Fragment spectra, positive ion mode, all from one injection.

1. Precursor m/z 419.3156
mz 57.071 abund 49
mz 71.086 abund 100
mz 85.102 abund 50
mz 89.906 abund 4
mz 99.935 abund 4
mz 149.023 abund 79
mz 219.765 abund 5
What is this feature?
C26H43O4+; most likely C26H42O4 as [M+H]+. No structure assigned. Likely class: Benzene and substituted derivatives. Observed at 2.5 min.
Structure candidates for C26H42O4 [M+H]+, most likely first: Diisononyl phthalate, CC(C)CCCCCCOC(=O)c1ccccc1C(=O)OCCCCCCC(C)C, p=30%; Bis(3,5,5-trimethylhexyl) phthalate, CC(CCOC(=O)c1ccccc1C(=O)OCCC(C)CC(C)(C)C)CC(C)(C)C, p=5%; bis(2,4-dimethylheptyl) benzene-1,2-dicarboxylate, CCCC(C)CC(C)COC(=O)c1ccccc1C(=O)OCC(C)CC(C)CCC, p=3%; none of these, p=62%
Peak assignments: 57.071 C4H9+; 71.086 C5H11+; 85.102 C6H13+; 149.023 C8H5O3+

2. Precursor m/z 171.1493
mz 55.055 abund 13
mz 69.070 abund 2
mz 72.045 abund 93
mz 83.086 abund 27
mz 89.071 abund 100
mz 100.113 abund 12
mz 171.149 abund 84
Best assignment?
C9H19N2O+; most likely C9H18N2O as [M+H]+. No structure assigned. Observed at 2.4 min.
Structure candidates for C9H18N2O [M+H]+, most likely first: 3-Cyclohexyl-1,1-dimethylurea, CN(C)C(=O)NC1CCCCC1, p=28%; none of these, p=72%
Peak assignments: 55.055 C4H7+; 72.045 C3H6NO+ (loss of C6H13N); 83.086 C6H11+ (loss of C3H8N2O); 89.071 C3H9N2O+ (loss of C6H10); 100.113 C6H14N+ (loss of C3H5NO); 171.149 C9H19N2O+ (precursor)

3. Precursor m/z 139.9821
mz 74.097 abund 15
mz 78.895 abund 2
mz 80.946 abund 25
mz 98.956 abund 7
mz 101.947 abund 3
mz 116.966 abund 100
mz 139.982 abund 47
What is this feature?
Likely inorganic or metal-containing ion. Observed at 2.3 min.

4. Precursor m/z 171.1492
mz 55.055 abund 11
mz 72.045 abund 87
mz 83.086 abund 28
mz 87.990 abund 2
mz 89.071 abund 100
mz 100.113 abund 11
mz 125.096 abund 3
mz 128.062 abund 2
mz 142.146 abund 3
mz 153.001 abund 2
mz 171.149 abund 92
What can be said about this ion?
C9H19N2O+; most likely C9H18N2O as [M+H]+. No structure assigned. Observed at 2.5 min.
Structure candidates for C9H18N2O [M+H]+, most likely first: 3-Cyclohexyl-1,1-dimethylurea, CN(C)C(=O)NC1CCCCC1, p=28%; none of these, p=72%
Peak assignments: 55.055 C4H7+; 72.045 C3H6NO+ (loss of C6H13N); 83.086 C6H11+ (loss of C3H8N2O); 89.071 C3H9N2O+ (loss of C6H10); 100.113 C6H14N+ (loss of C3H5NO); 171.149 C9H19N2O+ (precursor)

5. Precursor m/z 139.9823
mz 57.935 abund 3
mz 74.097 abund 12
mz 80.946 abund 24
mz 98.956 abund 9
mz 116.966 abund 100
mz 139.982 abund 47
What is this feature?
Likely inorganic or metal-containing ion. Observed at 2.5 min.

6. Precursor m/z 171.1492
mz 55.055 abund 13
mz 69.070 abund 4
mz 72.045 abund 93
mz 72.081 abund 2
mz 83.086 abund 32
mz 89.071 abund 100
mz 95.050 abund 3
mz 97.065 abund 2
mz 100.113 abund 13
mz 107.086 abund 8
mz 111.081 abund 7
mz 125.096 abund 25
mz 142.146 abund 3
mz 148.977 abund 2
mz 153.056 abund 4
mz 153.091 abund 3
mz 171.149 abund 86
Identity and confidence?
[M+H]+ of C9H18N2O; a weak lead is 3-Cyclohexyl-1,1-dimethylurea, CN(C)C(=O)NC1CCCCC1 or something close to it. Observed at 2.5 min.
Structure candidates for C9H18N2O [M+H]+, most likely first: 3-Cyclohexyl-1,1-dimethylurea, CN(C)C(=O)NC1CCCCC1, p=32%; none of these, p=68%
Peak assignments: 55.055 C4H7+; 72.045 C3H6NO+ (loss of C6H13N); 83.086 C6H11+ (loss of C3H8N2O); 89.071 C3H9N2O+ (loss of C6H10); 100.113 C6H14N+ (loss of C3H5NO); 107.086 C8H11+ (loss of CH8N2O); 111.081 C7H11O+ (loss of C2H8N2); 125.096 C8H13O+ (loss of CH6N2); 171.149 C9H19N2O+ (precursor)

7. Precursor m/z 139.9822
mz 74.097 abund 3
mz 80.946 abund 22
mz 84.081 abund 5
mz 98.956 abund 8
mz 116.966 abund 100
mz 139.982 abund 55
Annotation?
Likely inorganic or metal-containing ion. Observed at 2.4 min.

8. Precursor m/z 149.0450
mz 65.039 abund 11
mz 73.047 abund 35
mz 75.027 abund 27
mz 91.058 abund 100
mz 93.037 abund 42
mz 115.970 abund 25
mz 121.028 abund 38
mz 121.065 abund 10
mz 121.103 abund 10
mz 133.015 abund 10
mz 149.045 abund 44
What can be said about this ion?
No confident match or formula. Observed at 2.3 min.

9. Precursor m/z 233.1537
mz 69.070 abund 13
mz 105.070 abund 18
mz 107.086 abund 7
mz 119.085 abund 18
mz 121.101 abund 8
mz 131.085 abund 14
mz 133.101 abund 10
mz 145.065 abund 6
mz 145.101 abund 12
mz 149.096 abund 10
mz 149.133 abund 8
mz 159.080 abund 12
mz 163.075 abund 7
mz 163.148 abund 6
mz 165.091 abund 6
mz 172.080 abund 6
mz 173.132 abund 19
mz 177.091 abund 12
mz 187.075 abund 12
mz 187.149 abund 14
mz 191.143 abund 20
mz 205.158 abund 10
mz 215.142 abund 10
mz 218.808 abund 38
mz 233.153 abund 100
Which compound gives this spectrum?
The ion is C15H21O2+. Likely class: Prenol lipids. Observed at 2.5 min.
Peak assignments: 69.070 C5H9+; 105.070 C8H9+; 107.086 C8H11+; 119.085 C9H11+; 121.101 C9H13+; 131.085 C10H11+; 133.101 C10H13+; 145.065 C10H9O+ (loss of C5H12O); 145.101 C11H13+ (loss of C4H8O2); 149.096 C10H13O+ (loss of C5H8O); 149.133 C11H17+ (loss of C4H4O2); 159.080 C11H11O+ (loss of C4H10O); 163.148 C12H19+ (loss of C3H2O2); 165.091 C10H13O2+ (loss of C5H8); 173.132 C13H17+ (loss of C2H4O2); 177.091 C11H13O2+ (loss of C4H8); 187.149 C14H19+ (loss of CH2O2); 191.143 C13H19O+ (loss of C2H2O); 233.153 C15H21O2+ (precursor)

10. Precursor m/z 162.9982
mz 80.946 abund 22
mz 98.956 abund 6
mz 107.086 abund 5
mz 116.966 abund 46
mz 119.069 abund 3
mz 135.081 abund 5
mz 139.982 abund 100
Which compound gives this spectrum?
Likely inorganic or metal-containing ion. Observed at 2.5 min.

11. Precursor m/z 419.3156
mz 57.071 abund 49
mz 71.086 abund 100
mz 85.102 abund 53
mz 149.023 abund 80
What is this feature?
C26H43O4+; most likely C26H42O4 as [M+H]+. No structure assigned. Likely class: Benzene and substituted derivatives. Observed at 2.4 min.
Structure candidates for C26H42O4 [M+H]+, most likely first: Diisononyl phthalate, CC(C)CCCCCCOC(=O)c1ccccc1C(=O)OCCCCCCC(C)C, p=30%; Bis(3,5,5-trimethylhexyl) phthalate, CC(CCOC(=O)c1ccccc1C(=O)OCCC(C)CC(C)(C)C)CC(C)(C)C, p=5%; bis(2,4-dimethylheptyl) benzene-1,2-dicarboxylate, CCCC(C)CC(C)COC(=O)c1ccccc1C(=O)OCC(C)CC(C)CCC, p=3%; none of these, p=62%
Peak assignments: 57.071 C4H9+; 71.086 C5H11+; 85.102 C6H13+; 149.023 C8H5O3+

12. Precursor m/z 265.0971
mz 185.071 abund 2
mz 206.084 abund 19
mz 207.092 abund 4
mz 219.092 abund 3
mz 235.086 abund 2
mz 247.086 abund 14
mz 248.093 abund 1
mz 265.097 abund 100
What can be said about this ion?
Likely Perlolyrine, OCc1ccc(-c2nccc3c2[nH]c2ccccc23)o1 (C16H12N2O2, [M+H]+). Observed at 2.5 min.
Structure candidates for C16H12N2O2 [M+H]+, most likely first: Perlolyrine, OCc1ccc(-c2nccc3c2[nH]c2ccccc23)o1, p=74%; none of these, p=26%
Peak assignments: 185.071 C11H9N2O+ (loss of C5H4O); 206.084 C14H10N2+•; 207.092 C14H11N2+ (loss of C2H2O2); 219.092 C15H11N2+ (loss of CH2O2); 235.086 C15H11N2O+ (loss of CH2O); 247.086 C16H11N2O+ (loss of H2O); 265.097 C16H13N2O2+ (precursor)

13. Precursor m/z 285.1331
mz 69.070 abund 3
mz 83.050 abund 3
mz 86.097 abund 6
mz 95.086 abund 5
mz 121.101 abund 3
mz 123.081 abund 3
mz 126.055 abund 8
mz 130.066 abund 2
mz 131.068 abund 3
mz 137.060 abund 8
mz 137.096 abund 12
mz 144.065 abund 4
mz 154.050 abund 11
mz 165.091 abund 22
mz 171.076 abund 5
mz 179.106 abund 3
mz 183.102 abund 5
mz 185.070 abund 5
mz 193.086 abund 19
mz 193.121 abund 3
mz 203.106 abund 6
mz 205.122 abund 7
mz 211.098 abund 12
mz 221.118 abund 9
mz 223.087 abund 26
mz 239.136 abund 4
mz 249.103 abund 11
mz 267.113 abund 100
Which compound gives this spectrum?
The ion is C14H21O6+. This scan alone may not settle the call. Some main peaks are unassigned, so the spectrum may be mixed. Observed at 2.3 min.

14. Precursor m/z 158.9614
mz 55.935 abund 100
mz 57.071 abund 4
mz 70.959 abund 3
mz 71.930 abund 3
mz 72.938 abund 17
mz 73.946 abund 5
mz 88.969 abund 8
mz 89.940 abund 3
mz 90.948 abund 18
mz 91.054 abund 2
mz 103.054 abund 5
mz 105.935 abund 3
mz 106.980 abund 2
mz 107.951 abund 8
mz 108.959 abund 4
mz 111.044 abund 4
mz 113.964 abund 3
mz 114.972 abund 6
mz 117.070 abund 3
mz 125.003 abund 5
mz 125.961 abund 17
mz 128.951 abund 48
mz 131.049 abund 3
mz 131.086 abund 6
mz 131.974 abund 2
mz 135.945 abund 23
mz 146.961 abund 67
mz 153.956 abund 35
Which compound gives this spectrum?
Likely inorganic or metal-containing ion. Observed at 2.4 min.

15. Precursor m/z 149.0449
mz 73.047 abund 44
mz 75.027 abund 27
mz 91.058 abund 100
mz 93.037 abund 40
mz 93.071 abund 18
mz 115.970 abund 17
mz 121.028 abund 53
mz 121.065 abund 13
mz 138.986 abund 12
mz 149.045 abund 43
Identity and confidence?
No annotation. Observed at 2.5 min.

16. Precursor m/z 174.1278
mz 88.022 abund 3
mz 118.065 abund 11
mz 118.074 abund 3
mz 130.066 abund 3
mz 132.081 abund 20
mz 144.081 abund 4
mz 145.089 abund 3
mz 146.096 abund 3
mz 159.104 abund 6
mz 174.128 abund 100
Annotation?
Likely 2,2,4-Trimethyl-1,2-dihydroquinoline, CC1=CC(C)(C)Nc2ccccc21 (C12H15N, [M+H]+). Likely class: Quinolines and derivatives. Observed at 2.4 min.
Structure candidates for C12H15N [M+H]+, most likely first: 2,2,4-Trimethyl-1,2-dihydroquinoline, CC1=CC(C)(C)Nc2ccccc21, p=85%; none of these, p=15%
Peak assignments: 118.065 C8H8N+ (loss of C4H8); 130.066 C9H8N+ (loss of C3H8); 132.081 C9H10N+ (loss of C3H6); 144.081 C10H10N+ (loss of C2H6); 145.089 C10H11N+•; 146.096 C10H12N+ (loss of C2H4); 159.104 C11H13N+•; 174.128 C12H16N+ (precursor)

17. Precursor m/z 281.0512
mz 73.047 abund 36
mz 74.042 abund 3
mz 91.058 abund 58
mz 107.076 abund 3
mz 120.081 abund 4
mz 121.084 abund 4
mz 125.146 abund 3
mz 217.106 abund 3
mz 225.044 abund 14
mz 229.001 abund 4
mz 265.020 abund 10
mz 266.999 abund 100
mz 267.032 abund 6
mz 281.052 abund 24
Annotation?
Likely siloxane background ion. Observed at 2.5 min.

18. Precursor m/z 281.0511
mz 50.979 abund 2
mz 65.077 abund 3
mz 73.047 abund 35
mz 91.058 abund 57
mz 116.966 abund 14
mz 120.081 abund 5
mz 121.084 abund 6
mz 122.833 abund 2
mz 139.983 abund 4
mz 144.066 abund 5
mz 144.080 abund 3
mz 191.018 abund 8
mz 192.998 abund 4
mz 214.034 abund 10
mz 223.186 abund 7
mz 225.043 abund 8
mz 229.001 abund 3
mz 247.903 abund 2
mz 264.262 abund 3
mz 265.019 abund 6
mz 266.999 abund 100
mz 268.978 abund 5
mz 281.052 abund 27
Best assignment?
Likely siloxane background ion. Observed at 2.3 min.

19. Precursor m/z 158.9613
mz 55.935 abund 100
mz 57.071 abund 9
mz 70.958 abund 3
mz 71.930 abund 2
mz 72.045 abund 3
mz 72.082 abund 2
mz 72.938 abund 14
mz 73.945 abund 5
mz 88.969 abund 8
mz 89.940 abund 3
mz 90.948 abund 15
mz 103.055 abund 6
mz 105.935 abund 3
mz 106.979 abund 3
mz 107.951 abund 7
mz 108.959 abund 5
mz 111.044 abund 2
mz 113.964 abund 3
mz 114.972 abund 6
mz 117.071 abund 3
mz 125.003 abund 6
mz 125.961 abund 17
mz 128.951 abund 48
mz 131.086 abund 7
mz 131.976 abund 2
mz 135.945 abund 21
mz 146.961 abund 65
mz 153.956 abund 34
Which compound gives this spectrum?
Likely inorganic or metal-containing ion. Observed at 2.3 min.

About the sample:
Organisms in the study include: Botrytis cinerea, Bacillus subtilis
Mass spectrometer: Q Exactive HF
Sample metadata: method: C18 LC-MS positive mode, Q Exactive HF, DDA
Title: Botrytis-Bacillus - Interaction
